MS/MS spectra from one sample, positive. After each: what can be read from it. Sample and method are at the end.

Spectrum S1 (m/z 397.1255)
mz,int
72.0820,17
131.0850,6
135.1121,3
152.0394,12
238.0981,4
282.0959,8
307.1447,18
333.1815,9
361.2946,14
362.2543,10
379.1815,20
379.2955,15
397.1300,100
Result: By mass alone: 135.1121 C5H15N2O2+, 72.0820 C4H10N+. No confident formula. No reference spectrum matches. tR 15.1 min.

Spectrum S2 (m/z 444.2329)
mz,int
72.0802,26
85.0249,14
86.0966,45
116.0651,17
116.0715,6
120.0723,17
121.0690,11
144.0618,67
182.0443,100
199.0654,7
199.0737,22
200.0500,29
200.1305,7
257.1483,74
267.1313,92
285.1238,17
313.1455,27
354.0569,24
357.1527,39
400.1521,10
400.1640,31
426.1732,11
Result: By mass alone: 116.0715 C5H10NO2+, 86.0966 C5H12N+, 72.0802 C4H10N+. No confident formula. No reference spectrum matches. tR 15.1 min.

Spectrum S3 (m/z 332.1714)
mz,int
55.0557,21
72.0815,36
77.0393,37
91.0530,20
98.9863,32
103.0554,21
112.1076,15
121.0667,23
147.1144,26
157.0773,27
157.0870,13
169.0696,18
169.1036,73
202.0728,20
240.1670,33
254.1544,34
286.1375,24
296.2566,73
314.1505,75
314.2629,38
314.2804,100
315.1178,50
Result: By mass alone: 157.0870 C8H13O3+, 103.0554 C8H7+, 77.0393 C6H5+, 72.0815 C4H10N+. No confident formula. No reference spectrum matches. tR 15.1 min.

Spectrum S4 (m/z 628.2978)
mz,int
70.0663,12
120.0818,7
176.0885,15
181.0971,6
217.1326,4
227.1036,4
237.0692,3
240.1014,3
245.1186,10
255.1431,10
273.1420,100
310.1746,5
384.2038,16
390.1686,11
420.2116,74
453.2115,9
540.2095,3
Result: By mass alone: 120.0818 C8H10N+, 70.0663 C4H8N+. No confident formula. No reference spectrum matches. tR 15.1 min.

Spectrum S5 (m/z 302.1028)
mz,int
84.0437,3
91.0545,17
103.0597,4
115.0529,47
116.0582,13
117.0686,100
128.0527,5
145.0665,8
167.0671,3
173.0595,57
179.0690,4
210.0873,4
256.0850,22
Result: Neutral losses: C5H7NO3 to 173.0595. By mass alone: 91.0545 C7H7+. No confident formula. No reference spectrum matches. tR 15.1 min.

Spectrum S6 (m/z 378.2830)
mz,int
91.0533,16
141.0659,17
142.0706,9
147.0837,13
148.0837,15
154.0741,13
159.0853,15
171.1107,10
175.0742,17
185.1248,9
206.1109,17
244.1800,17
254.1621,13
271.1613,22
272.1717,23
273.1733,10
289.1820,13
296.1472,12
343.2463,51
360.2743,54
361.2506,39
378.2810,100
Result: Neutral losses: H2O to 360.2743, H2O + NH3 to 343.2463. By mass alone: 141.0659 C6H9N2O2+. No confident formula. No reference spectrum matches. tR 15.1 min.

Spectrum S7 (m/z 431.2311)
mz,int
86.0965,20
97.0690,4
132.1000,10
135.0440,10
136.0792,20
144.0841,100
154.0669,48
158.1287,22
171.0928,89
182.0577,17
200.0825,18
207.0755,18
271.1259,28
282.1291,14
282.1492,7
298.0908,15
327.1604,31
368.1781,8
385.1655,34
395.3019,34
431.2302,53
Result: By mass alone: 158.1287 C7H16N3O+, 86.0965 C5H12N+. No confident formula. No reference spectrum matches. tR 15.1 min.

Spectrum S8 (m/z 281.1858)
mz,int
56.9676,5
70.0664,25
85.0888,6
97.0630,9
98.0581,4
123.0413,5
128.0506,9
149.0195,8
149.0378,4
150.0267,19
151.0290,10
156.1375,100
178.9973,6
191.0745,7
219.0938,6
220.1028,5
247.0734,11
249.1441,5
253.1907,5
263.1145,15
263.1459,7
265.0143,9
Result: C15H25N2O3+; most likely C15H24N2O3 as [M+H]+. No structure assigned. tR 15.1 min.

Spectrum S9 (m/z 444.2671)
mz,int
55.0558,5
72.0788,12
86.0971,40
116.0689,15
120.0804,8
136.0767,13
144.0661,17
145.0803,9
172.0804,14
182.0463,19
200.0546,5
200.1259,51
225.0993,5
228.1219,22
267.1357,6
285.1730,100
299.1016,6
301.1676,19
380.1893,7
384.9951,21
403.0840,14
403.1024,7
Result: By mass alone: 144.0661 C6H10NO3+, 136.0767 C8H10NO+, 86.0971 C5H12N+. No confident formula. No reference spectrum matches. tR 15.1 min.

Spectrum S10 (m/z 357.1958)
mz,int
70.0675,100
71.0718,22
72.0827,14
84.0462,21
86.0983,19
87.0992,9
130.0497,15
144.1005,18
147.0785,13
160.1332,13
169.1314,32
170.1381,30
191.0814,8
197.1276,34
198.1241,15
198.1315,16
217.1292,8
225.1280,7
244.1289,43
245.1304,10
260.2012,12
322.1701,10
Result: By mass alone: 130.0497 C5H8NO3+. No confident formula. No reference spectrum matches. tR 15.2 min.

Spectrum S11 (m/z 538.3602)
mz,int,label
70.0672,42,
86.0948,14,
147.0666,19,
166.0837,3,
169.1338,41,C9H17N2O+
181.0528,10,C12H7NO+•
183.1400,10,
197.1278,64,
227.0835,12,C13H11N2O2+
229.1339,12,C14H17N2O+
229.1560,100,C11H21N2O3+
281.0576,26,C15H9N2O4+
282.0533,9,
283.0498,54,
310.2117,92,C16H28N3O3+
320.1557,9,C11H22N5O6+
326.9792,32,
338.2119,14,C19H30O5+•
342.2437,26,C22H32NO2+
Result: Best ion formula, uncertain: C27H48N5O6+. tR 15.2 min.
Chance of each structure for C27H47N5O6 [M+H]+: CCC(C)C(NC(=O)C1CCCN1C(=O)C(CC(C)C)NC(=O)C(NC(=O)C1CCCN1)C(C)C)C(=O)O (in silico): 0.08; CCC(C)C(NC(=O)C(NC(=O)C1CCCN1)C(C)C)C(=O)NC(CC(C)C)C(=O)N1CCCC1C(=O)O (in silico): 0.03; none of these: 0.89

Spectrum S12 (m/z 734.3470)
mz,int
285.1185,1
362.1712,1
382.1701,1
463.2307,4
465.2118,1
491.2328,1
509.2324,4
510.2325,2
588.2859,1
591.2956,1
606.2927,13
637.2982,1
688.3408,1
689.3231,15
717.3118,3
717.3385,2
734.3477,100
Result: Formula candidates: C36H52N3O13+, score 0.14. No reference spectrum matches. tR 15.2 min.

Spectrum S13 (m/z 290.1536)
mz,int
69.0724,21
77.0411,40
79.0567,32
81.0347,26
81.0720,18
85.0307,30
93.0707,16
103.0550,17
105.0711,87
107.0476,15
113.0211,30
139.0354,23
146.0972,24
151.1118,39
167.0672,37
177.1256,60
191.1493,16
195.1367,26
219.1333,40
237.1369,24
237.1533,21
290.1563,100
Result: By mass alone: 146.0972 C10H12N+, 105.0711 C8H9+, 103.0550 C8H7+, 93.0707 C7H9+, 81.0347 C5H5O+. No confident formula. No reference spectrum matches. tR 15.2 min.

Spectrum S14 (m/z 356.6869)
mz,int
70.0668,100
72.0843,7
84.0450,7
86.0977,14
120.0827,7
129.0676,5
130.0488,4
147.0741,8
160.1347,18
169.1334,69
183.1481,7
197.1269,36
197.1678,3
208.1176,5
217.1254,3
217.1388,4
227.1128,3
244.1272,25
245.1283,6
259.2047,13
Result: By mass alone: 86.0977 C5H12N+, 84.0450 C4H6NO+. No confident formula. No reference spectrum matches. tR 15.2 min.

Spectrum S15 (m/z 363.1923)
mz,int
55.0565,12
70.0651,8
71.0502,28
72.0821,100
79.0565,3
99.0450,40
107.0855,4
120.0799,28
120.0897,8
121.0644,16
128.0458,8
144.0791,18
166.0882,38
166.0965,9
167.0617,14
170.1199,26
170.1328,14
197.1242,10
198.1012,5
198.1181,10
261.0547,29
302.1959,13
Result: By mass alone: 99.0450 C5H7O2+, 72.0821 C4H10N+, 71.0502 C4H7O+, 70.0651 C4H8N+. No confident formula. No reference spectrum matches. tR 15.3 min.

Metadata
Source given for the study: vinegar
Acquired on: Agilent 5977B,  TripleTOF5600
Material: commercial vinegar
Data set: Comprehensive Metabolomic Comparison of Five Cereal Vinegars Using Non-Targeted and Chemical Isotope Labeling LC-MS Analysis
Tags: GC-MS, LC-MS
